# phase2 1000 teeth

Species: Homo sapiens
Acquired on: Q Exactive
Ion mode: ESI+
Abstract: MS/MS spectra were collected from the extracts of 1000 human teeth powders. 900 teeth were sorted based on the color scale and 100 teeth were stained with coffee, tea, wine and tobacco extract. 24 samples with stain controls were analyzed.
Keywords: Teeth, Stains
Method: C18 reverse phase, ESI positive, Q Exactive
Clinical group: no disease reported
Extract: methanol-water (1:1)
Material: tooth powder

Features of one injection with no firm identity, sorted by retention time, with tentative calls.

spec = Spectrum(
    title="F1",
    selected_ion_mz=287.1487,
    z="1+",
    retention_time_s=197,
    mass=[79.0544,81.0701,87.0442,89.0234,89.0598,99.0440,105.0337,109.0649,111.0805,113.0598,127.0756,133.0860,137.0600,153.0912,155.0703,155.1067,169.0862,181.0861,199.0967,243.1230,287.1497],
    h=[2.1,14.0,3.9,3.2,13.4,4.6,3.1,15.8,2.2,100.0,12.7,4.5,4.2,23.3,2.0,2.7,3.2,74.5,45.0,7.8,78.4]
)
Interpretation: Best ion formula, uncertain: C14H23O6+. This spectrum alone may not be enough to confirm it. (p = 0.54).
Peak assignments: 81.0701 = C6H9+; 89.0598 = C4H9O2+; 99.0440 = C5H7O2+; 109.0649 = C7H9O+; 113.0598 = C6H9O2+; 127.0756 = C7H11O2+; 133.0860 = C6H13O3+; 137.0600 = C8H9O2+; 153.0912 = C9H13O2+; 181.0861 = C10H13O3+; 199.0967 = C10H15O4+; 243.1230 = C12H19O5+; 287.1497 = C14H23O6+ precursor
Structure candidates for C14H22O6 [M+H]+, most likely first: 0.31 C=C(C)C(=O)OCCOCCOCCOC(=O)C(=C)C; 0.69 other

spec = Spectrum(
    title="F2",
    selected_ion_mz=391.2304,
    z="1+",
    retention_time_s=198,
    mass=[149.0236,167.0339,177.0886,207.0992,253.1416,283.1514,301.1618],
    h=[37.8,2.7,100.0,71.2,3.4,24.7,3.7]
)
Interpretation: [M+H]+ of C15H30N6O6, probably Hexa(methoxymethyl)melamine, COCN(COC)c1nc(N(COC)COC)nc(N(COC)COC)n1. Class: Organonitrogen compounds. (p = 0.79).
Peak assignments: 149.0236 = C8H5O3+; 177.0886 = C7H9N6+; 207.0992 = C8H11N6O+
Structure candidates for C15H30N6O6 [M+H]+, most likely first: 0.79 Hexa(methoxymethyl)melamine, COCN(COC)c1nc(N(COC)COC)nc(N(COC)COC)n1; 0.21 other

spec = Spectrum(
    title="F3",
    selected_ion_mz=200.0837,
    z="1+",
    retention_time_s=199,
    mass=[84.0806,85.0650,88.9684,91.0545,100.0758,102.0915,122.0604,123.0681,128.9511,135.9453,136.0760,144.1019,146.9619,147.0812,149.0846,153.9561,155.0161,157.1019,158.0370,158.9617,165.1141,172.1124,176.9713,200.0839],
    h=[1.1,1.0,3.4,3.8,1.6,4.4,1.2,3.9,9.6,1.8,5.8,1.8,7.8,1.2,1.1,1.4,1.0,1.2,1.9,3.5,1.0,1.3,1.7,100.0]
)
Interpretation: Precursor loses C3H6 to 158.0370. Fragments with one fitting formula: 136.0760 C8H10NO+, 122.0604 C7H8NO+, 100.0758 C5H10NO+, 91.0545 C7H7+, 85.0650 C5H9O+, 84.0806 C5H10N+. No confident formula. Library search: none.

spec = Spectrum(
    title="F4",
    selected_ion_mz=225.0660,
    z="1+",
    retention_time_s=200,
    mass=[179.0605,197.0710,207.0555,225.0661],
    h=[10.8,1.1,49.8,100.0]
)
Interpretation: [M+H]+ of C13H8N2O2, probably phenazine-1-carboxylic acid, O=C(O)c1cccc2nc3ccccc3nc12. Class: Diazanaphthalenes. (p = 0.90).
Peak assignments: 179.0605 = C12H7N2+; 207.0555 = C13H7N2O+; 225.0661 = C13H9N2O2+ precursor
Structure candidates for C13H8N2O2 [M+H]+, most likely first: 0.90 phenazine-1-carboxylic acid, O=C(O)c1cccc2nc3ccccc3nc12; 0.10 other

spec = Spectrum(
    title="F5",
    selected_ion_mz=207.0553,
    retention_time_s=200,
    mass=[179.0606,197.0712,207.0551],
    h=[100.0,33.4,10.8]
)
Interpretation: [M+H-H2O]+ of C13H8N2O2, probably phenazine-1-carboxylic acid, O=C(O)c1cccc2nc3ccccc3nc12. (p = 0.88).
Peak assignments: 179.0606 = C12H7N2+; 207.0551 = C13H7N2O+ precursor
Structure candidates for C13H8N2O2 [M+H-H2O]+, most likely first: 0.88 phenazine-1-carboxylic acid, O=C(O)c1cccc2nc3ccccc3nc12; 0.12 other

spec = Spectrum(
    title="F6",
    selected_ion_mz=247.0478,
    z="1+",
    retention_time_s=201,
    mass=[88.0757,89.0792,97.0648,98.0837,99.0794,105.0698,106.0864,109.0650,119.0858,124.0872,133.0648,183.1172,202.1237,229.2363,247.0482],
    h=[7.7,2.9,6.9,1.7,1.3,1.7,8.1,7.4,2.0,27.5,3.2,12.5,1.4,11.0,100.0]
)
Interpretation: Ion formula C13H8N2NaO2+; adduct and structure open. This ion alone may not settle the call.

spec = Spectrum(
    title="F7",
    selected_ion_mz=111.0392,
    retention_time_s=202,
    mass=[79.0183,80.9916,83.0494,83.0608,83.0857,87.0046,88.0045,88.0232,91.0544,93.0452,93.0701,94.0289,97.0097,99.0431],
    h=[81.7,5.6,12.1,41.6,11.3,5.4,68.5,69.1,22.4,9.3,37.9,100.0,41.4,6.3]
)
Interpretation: No confident formula. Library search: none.

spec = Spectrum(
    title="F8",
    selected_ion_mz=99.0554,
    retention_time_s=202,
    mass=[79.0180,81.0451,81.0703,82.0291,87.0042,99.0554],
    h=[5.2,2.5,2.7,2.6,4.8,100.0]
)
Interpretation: Ion formula C4H7N2O+; adduct and structure open. This scan alone may not settle the call.

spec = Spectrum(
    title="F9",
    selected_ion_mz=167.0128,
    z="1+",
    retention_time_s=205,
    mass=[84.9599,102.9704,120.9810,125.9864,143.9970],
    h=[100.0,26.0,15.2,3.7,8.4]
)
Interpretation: Likely inorganic or metal-containing ion. (p = 0.80)

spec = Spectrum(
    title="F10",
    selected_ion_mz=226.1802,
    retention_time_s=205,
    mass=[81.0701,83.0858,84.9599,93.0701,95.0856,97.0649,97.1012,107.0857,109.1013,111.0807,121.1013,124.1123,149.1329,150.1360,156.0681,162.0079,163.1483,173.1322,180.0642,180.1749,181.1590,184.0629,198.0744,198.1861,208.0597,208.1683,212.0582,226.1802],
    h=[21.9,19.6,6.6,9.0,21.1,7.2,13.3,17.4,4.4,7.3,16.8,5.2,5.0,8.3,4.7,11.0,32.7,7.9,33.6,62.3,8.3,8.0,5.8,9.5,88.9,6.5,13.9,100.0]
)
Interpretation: Best ion formula, uncertain: C13H24NO2+. (p = 0.77).
Peak assignments: 81.0701 = C6H9+; 83.0858 = C6H11+; 93.0701 = C7H9+; 95.0856 = C7H11+; 97.0649 = C6H9O+; 97.1012 = C7H13+; 107.0857 = C8H11+; 109.1013 = C8H13+; 111.0807 = C7H11O+; 121.1013 = C9H13+; 124.1123 = C8H14N+; 149.1329 = C11H17+; 163.1483 = C12H19+; 173.1322 = C13H17+; 180.1749 = C12H22N+; 181.1590 = C12H21O+; 198.1861 = C12H24NO+; 226.1802 = C13H24NO2+ precursor

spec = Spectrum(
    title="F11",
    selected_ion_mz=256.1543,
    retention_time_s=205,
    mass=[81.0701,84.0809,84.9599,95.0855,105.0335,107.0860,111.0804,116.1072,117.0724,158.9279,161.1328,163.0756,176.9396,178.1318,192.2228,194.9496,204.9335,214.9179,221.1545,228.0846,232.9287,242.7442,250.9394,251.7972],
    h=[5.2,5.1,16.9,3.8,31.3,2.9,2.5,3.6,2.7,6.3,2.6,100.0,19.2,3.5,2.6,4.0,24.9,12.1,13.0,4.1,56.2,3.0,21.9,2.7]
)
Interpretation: Ion C13H22NO4+, likely [M+NH4]+ of C13H18O4; structure open.

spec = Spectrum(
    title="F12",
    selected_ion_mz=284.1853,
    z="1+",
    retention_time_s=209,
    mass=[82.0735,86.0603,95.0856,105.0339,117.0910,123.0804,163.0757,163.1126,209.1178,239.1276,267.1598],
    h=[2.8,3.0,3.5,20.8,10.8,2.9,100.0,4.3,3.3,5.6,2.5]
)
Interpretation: Best ion formula, uncertain: C15H26NO4+. Some main peaks are unassigned, so the spectrum may be mixed.

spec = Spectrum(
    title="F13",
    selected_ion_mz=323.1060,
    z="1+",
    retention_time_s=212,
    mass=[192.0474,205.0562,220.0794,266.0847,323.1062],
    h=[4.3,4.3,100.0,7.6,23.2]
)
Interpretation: Ion C15H19N2O4S+, likely [M+H]+ of C15H18N2O4S; structure open. Class: Carboxylic acids and derivatives. (p = 0.78).
Peak assignments: 192.0474 = C10H10NOS+; 220.0794 = C12H14NOS+; 266.0847 = C13H16NO3S+; 323.1062 = C15H19N2O4S+ precursor

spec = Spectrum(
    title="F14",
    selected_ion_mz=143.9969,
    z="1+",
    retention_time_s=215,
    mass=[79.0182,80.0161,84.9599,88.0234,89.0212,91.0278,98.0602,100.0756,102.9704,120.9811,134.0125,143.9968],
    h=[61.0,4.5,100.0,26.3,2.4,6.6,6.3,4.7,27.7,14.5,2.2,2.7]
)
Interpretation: Likely calcium adduct ion: CaC3H6NO3+. (p = 0.58)

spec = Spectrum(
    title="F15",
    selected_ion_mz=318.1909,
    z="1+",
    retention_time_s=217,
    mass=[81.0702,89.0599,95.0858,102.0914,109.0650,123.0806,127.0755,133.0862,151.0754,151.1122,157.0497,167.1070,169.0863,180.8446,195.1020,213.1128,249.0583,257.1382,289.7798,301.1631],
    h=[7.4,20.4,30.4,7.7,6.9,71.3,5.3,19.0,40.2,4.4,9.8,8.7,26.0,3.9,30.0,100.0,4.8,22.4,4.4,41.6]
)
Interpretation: Ion C15H28NO6+, likely [M+NH4]+ of C15H24O6; structure open. (p = 0.86).
Peak assignments: 81.0702 = C6H9+; 89.0599 = C4H9O2+; 95.0858 = C7H11+; 109.0650 = C7H9O+; 123.0806 = C8H11O+; 127.0755 = C7H11O2+; 133.0862 = C6H13O3+; 151.0754 = C9H11O2+; 151.1122 = C10H15O+; 157.0497 = C7H9O4+; 167.1070 = C10H15O2+; 169.0863 = C9H13O3+; 213.1128 = C11H17O4+; 257.1382 = C13H21O5+

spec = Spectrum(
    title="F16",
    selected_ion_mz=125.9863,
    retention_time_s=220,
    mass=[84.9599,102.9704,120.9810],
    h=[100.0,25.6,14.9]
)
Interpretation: Likely calcium adduct ion: CaC3H4NO2+. (p = 0.65)

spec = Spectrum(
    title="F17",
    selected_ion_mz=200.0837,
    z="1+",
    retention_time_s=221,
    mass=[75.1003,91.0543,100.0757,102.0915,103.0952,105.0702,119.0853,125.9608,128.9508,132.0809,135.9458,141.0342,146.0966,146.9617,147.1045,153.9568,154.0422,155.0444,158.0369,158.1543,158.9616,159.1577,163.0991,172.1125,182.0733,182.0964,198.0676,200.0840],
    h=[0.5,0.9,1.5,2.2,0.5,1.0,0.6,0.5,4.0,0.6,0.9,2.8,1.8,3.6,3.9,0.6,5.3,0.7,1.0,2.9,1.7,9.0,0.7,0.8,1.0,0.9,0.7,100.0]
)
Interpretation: Best ion formula, uncertain: C10H15ClNO+. This scan alone may not settle the call.

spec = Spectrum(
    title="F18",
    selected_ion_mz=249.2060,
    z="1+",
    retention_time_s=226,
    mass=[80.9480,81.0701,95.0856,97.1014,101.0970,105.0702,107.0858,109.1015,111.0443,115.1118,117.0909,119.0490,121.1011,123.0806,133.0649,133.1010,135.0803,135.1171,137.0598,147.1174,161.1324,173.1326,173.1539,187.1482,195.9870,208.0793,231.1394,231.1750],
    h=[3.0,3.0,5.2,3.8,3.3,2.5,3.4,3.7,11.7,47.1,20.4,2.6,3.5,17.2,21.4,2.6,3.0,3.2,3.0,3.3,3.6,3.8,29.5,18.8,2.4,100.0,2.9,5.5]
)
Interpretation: Ion C13H29O4+, likely [M+H]+ of C13H28O4; structure open.

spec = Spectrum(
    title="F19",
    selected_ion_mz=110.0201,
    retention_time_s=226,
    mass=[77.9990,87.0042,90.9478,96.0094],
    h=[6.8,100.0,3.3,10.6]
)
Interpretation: Likely magnesium adduct ion: MgC2H4N3O+. (p = 0.92)
